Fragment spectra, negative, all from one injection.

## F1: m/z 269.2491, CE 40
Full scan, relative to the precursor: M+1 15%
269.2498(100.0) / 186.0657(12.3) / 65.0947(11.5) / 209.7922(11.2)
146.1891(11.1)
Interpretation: Ion formula probably C17H33O2-. RT 717 s.

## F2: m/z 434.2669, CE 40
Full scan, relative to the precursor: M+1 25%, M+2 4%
374.2461(100.0) C21H32N3O3- loss of C2H4O2 / 302.2918(11.3) / 59.0140(8.4) C2H3O2- / 328.2879(5.3)
Interpretation: Ion formula probably C23H36N3O5-. A better scan would help confirm this. RT 718 s.

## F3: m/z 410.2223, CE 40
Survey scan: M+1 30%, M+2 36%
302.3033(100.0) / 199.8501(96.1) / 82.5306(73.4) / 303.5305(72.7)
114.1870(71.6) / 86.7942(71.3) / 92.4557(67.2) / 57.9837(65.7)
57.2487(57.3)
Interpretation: Ion formula probably C21H33ClN3O3-. This ion alone may not settle the call. Much of the strong signal is not assigned to this ion. RT 718 s.

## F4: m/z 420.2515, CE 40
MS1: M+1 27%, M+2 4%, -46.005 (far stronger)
374.2460(100.0) C21H32N3O3- loss of CH2O2 / 302.2816(12.2) / 253.5162(11.6) / 249.7031(11.2)
109.0569(11.1) / 73.4468(10.6) / 101.7880(10.6) / 215.2844(9.6)
114.6445(8.8)
Interpretation: Ion formula probably C22H34N3O5-. RT 718 s.

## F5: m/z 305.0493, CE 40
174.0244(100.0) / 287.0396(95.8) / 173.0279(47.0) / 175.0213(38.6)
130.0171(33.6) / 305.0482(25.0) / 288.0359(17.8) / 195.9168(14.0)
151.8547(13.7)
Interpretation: Formula candidates: C18H10ClN2O- (score 0.67, explains 64%). If right, neutral C18H11ClN2O, [M-H]-. Neutral losses: H2O to 287.0396. RT 719 s.

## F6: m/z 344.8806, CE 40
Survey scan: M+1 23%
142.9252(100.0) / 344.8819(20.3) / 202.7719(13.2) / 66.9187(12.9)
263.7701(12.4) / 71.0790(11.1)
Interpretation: Likely inorganic or metal-containing ion. RT 719 s.

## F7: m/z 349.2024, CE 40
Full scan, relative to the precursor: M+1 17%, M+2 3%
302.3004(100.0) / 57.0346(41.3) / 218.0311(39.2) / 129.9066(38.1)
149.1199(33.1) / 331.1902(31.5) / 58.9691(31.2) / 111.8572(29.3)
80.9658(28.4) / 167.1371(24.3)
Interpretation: Composition C20H29O5-; not identified further. A better scan would help confirm this. Much of the strong signal is not assigned to this ion. RT 720 s.

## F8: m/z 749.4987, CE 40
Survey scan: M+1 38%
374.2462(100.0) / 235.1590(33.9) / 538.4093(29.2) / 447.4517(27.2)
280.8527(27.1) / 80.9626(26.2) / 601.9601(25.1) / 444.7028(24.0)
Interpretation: Ion formula probably C42H65N6O6-. This ion alone may not settle the call. RT 720 s.

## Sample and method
Species: Mus musculus
Mass spectrometer: Thermo Q Exactive HF hybrid Orbitrap
Preparation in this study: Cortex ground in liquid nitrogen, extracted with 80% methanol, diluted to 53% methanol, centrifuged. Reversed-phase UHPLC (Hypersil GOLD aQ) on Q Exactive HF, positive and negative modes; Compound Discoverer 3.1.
Material: anterior cingulate cortex
Genotype: FMR1 knockout
Run details: sample source: Anterior Cingulate Cortex; chromatography: Reversed phase; Thermo Hypersil GOLD aQ (100 x 2.1mm,1.9um); treatment: KO
Project: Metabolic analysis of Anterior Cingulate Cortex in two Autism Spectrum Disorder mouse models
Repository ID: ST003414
